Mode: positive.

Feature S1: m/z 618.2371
# > 25 %
148.0041; 395.2562; 484.2500 [C25H40O7S+•]; 502.2604 [C25H42O8S+•]; 520.2709 [C26H43NNaO6S+ loss of H2O4S]
# ≤ 25 %
337.2536; 359.2348; 377.2458; 413.2658 [C24H38NaO4+]; 465.2712; 538.2811 [C26H45NNaO7S+ loss of SO3]
Assignment: [M+Na]+ of C26H45NO10S2; a weak lead is 3-Sulfocholyltaurine, CC(CCC(=O)NCCS(=O)(=O)O)C1CCC2C3C(O)CC4CC(OS(=O)(=O)O)CCC4(C)C3CC(O)C12C or something close to it. Class: Steroids and steroid derivatives. (p = 0.52). Eluted at 2.7 min.
Possible structures for C26H45NO10S2 [M+Na]+ (probability): 0.14 3-Sulfocholyltaurine, CC(CCC(=O)NCCS(=O)(=O)O)C1CCC2C3C(O)CC4CC(OS(=O)(=O)O)CCC4(C)C3CC(O)C12C; 0.09 CC(CCC(=O)NCCS(=O)(=O)O)C1CCC2C3C(OS(=O)(=O)O)CC4CC(O)CCC4(C)C3CC(O)C12C; 0.07 CC(CCC(=O)NCCS(=O)(=O)O)C1CCC2C3C(OS(=O)(=O)O)C(O)C4CC(O)CCC4(C)C3CCC12C; 0.70 none of these

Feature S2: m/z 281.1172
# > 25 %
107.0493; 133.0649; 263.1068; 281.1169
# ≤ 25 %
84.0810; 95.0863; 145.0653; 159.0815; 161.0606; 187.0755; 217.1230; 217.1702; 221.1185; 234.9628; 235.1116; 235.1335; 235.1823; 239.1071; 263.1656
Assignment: Precursor loses H2O to 263.1068, C2H2O to 239.1071. Low-mass fragments fit 107.0493 C7H7O+, 84.0810 C5H10N+. Eluted at 2.6 min.

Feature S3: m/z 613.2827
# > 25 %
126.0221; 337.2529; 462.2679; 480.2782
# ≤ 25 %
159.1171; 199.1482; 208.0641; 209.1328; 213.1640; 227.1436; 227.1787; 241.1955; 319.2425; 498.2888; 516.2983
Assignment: The ion is C26H49N2O10S2+. Eluted at 2.7 min.

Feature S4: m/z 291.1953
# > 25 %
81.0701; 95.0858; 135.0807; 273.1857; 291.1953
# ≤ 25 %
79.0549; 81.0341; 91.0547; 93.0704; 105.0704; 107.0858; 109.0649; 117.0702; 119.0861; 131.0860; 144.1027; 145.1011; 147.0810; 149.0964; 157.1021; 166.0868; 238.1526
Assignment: Precursor loses H2O to 273.1857. Low-mass fragments fit 149.0964 C10H13O+, 145.1011 C11H13+, 135.0807 C9H11O+, 131.0860 C10H11+, 119.0861 C9H11+, 117.0702 C9H9+, 109.0649 C7H9O+, 107.0858 C8H11+, 105.0704 C8H9+, 95.0858 C7H11+, 93.0704 C7H9+, 91.0547 C7H7+, 81.0701 C6H9+, 81.0341 C5H5O+, 79.0549 C6H7+. Possible markers: 91.0547 (benzyl or tropylium). Eluted at 2.7 min.

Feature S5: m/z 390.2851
# > 25 %
273.1855 [C18H25O2+ loss of C2H15NO4]; 291.1959 [C18H27O3+ loss of C2H13NO3]
# ≤ 25 %
81.0701 [C6H9+]; 93.0703 [C7H9+]; 95.0854 [C7H11+]; 104.0706 [C4H10NO2+]; 107.0855 [C8H11+]; 109.0651 [C7H9O+]; 119.0858 [C9H11+]; 131.0859 [C10H11+]; 133.1011 [C10H13+]; 145.1012 [C11H13+]; 147.1167 [C11H15+]; 149.0966 [C10H13O+]; 161.0965 [C11H13O+]; 175.1117 [C12H15O+]; 245.1912 [C17H25O+ loss of C3H15NO5]; 255.1748; 275.2016 [C18H27O2+ loss of C2H13NO4]; 291.1643; 309.1696; 309.2068 [C18H29O4+ loss of C2H11NO2]
Assignment: Tentative composition C20H40NO6+. This scan alone may not settle the call. (p = 0.72). Eluted at 2.8 min.

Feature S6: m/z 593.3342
# > 25 %
343.1658 [C19H23N2O4+]; 344.1733 [C19H24N2O4+•]; 593.3337 [C33H45N4O6+ (precursor)]
# ≤ 25 %
271.1443; 285.0761 [C16H13O5+]; 285.1600 [C17H21N2O2+]; 345.1718; 468.2496 [C26H34N3O5+ loss of C7H11NO]; 469.2575
Assignment: C33H45N4O6+; most likely C33H44N4O6 as [M+H]+. No structure assigned. (p = 0.74). Eluted at 2.9 min.
Possible structures for C33H44N4O6 [M+H]+ (probability): 0.16 CCC1=C(C)C(Cc2[nH]c(C=C3N=C(CC4NC(=O)C(C)C4CC)C(C)=C3CCC(=O)O)c(CCC(=O)O)c2C)NC1=O (in silico); 0.84 none of these

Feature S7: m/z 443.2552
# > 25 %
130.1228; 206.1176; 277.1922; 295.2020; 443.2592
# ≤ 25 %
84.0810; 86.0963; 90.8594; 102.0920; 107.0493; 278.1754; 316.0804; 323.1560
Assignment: Tentative formulas, best first: C25H35N2O5+ (score 0.75, explains 87%). The first would be C25H34N2O5 as [M+H]+. Under C25H35N2O5+: main product ions: 295.2020 C16H27N2O3+, 278.1754 C16H24NO3+, 277.1922 C16H25N2O2+, 206.1176 C12H16NO2+, 130.1228 C7H16NO+, 107.0493 C7H7O+, 102.0920 C5H12NO+, 86.0963 C5H12N+, 84.0810 C5H10N+. Eluted at 2.6 min.

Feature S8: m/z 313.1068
# > 25 %
249.0915 [C17H13O2+ loss of CH2O2 + H2O]; 267.1021 [C17H15O3+ loss of CH2O2]; 295.0971 [C18H15O4+ loss of H2O]
# ≤ 25 %
221.0965 [C16H13O+ loss of C2H4O4]; 225.0915 [C15H13O2+ loss of C3H4O3]; 253.0872 [C16H13O3+ loss of C2H4O2]; 277.0865 [C18H13O3+ loss of 2 H2O]
Assignment: C18H17O5+; most likely C18H16O5 as [M+H]+. No structure assigned. (p = 0.89). Eluted at 2.7 min.

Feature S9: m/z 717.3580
# > 25 %
519.2219; 618.2911; 717.3593 [C36H50N6NaO8+ (precursor)]
# ≤ 25 %
92.0547; 92.1115; 254.2863; 275.1002 [C12H16N2NaO4+]; 278.2029; 285.1217 [C14H18N2NaO3+]; 372.1524; 384.1891; 473.2166; 572.2855; 651.6329
Assignment: C36H50N6NaO8+; most likely C36H50N6O8 as [M+Na]+. No structure assigned. This ion alone may not settle the call. (p = 0.89). Eluted at 2.6 min.

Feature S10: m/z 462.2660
# > 25 %
126.0221 [C2H8NO3S+]; 209.1327 [C16H17+]; 227.1436 [C16H19O+]; 319.2425 [C24H31+ loss of C2H9NO4S]; 337.2530 [C24H33O+ loss of C2H7NO3S]; 462.2679 [C26H40NO4S+ (precursor)]
# ≤ 25 %
95.0855 [C7H11+]; 107.0860 [C8H11+]; 133.1014 [C10H13+]; 145.1015 [C11H13+]; 147.1172 [C11H15+]; 157.1014 [C12H13+]; 159.1172 [C12H15+]; 173.1326 [C13H17+]; 183.1170 [C14H15+]; 185.1329 [C14H17+]; 199.1483 [C15H19+]; 208.0643 [C7H14NO4S+]; 211.1480 [C16H19+]; 213.1640 [C16H21+]; 227.1791 [C17H23+]; 295.2426 [C22H31+ loss of C4H9NO4S]
Assignment: Tentative composition C26H40NO4S+. May be an in-source fragment. (p = 0.64). Eluted at 2.8 min.

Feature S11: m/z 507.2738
# > 25 %
126.0221 [C2H8NO3S+]; 382.2597 [C21H36NO5+ loss of C2H7NO3S]; 507.2744 [C23H43N2O8S+ (precursor)]
# ≤ 25 %
85.0287 [C4H5O2+]; 93.0701 [C7H9+]; 95.0857 [C7H11+]; 97.0650 [C6H9O+]; 107.0859 [C8H11+]; 111.0444 [C6H7O2+]; 111.0805 [C7H11O+]; 119.0859 [C9H11+]; 123.0807 [C8H11O+]; 137.0967 [C9H13O+]; 144.1024 [C7H14NO2+]; 161.1333 [C12H17+]; 162.1126 [C7H16NO3+]; 175.1483 [C13H19+]; 185.1329 [C14H17+]; 203.1434 [C14H19O+]; 221.1541 [C14H21O2+]; 346.1687 [C16H28NO5S+ loss of C7H15NO3]; 381.2765 [C21H37N2O4+ loss of C2H6O4S]
Assignment: C23H43N2O8S+; most likely C23H42N2O8S as [M+H]+. No structure assigned. (p = 0.76). Eluted at 2.7 min.
Possible structures for C23H42N2O8S [M+H]+ (probability): 0.11 C[N+](C)(C)CC(CC(=O)[O-])OC(=O)CCCCCCCC=CCCCC(=O)NCCS(=O)(=O)O (in silico); 0.89 none of these

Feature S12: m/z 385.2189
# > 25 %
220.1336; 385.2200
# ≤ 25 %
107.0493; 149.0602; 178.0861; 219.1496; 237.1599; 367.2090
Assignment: Tentative formulas, best first: C15H33N2O9+ (score 0.53, explains 93%). The first would be C15H32N2O9 as [M+H]+. Under C15H33N2O9+: assigned ions: 367.2090 C15H31N2O8+, 237.1599 C13H21N2O2+, 220.1336 C13H18NO2+, 219.1496 C13H19N2O+, 149.0602 C9H9O2+, 107.0493 C7H7O+. Precursor loses H2O to 367.2090. Eluted at 2.6 min.

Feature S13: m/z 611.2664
# > 25 %
335.2374; 460.2522; 478.2629; 514.2838 [C26H44NO7S+ loss of H3NO3S]
# ≤ 25 %
86.0966; 120.0810; 126.0221 [C2H8NO3S+]; 208.0642 [C7H14NO4S+]; 209.1327; 227.1434 [C16H19O+]; 229.1588; 234.1241; 235.1486; 253.1589; 317.2267; 353.2480; 378.1730; 496.2735; 531.3101 [C26H47N2O7S+ loss of SO3]
Assignment: C26H47N2O10S2+; most likely C26H43NO10S2 as [M+NH4]+. No structure assigned. (p = 0.76). Eluted at 2.7 min.
Possible structures for C26H43NO10S2 [M+NH4]+ (probability): 0.11 CC(CCC(=O)NCCS(=O)(=O)O)C1CCC2C3C(=O)CC4CC(OS(=O)(=O)O)CCC4(C)C3CC(O)C12C (in silico); 0.03 CC(CCC(=O)NCCS(=O)(=O)O)C1CCC2C3C(O)CC4CC(=O)CCC4(C)C3CC(OS(=O)(=O)O)C12C (in silico); 0.86 none of these

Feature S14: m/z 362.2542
# > 25 %
81.0702 [C6H9+]; 93.0700 [C7H9+]; 109.0650 [C7H9O+]; 121.1014 [C9H13+]; 135.1169 [C10H15+]; 137.0963 [C9H13O+]; 147.1171 [C11H15+]; 195.1382 [C12H19O2+ loss of C6H17NO4]; 211.1331; 273.1853 [C18H25O2+ loss of H11NO4]; 291.1958 [C18H27O3+ loss of H9NO3]; 309.2064 [C18H29O4+ loss of 2 H2O + NH3]
# ≤ 25 %
79.0546 [C6H7+]; 95.0857 [C7H11+]; 97.0649 [C6H9O+]; 107.0857 [C8H11+]; 123.0806 [C8H11O+]; 125.0963 [C8H13O+]; 133.1013 [C10H13+]; 155.1068 [C9H15O2+]; 173.1177 [C9H17O3+ loss of C9H19NO3]; 193.1225 [C12H17O2+ loss of C6H19NO4]
Assignment: [M+NH4]+ of C18H32O6; a weak lead is delta14-9-PhytoF, CCC(O)C=CC(O)C1CC(O)C(CCCCCCCC(=O)O)O1 or something close to it. (p = 0.58). Eluted at 2.8 min.
Possible structures for C18H32O6 [M+NH4]+ (probability): 0.13 delta14-10-PhytoF, CCC(O)C=CC1OC(C(O)CCCCCCCC(=O)O)CC1O; 0.09 delta14-9-PhytoF, CCC(O)C=CC(O)C1CC(O)C(CCCCCCCC(=O)O)O1; 0.04 delta10-13-PhytoF, CCC1OC(C(O)C=CC(O)CCCCCCCC(=O)O)CC1O; 0.04 FA 18:2+4O, CCC(O)C1CC(O)C(C=CC(O)CCCCCCCC(=O)O)O1; 0.70 none of these

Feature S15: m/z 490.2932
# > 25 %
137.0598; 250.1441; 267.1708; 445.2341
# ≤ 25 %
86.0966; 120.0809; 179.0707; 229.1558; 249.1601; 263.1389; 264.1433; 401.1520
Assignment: Precursor loses C2H7N to 445.2341. Low-mass fragments fit 86.0966 C5H12N+. Eluted at 2.7 min.

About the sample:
Species: Mus musculus
Acquired on: Q Exactive
Preparation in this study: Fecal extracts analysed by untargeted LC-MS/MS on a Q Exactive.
Treatment: vehicle
Medium: normal chow diet
Material: feces
Title: BSH diet mouse fecal QE
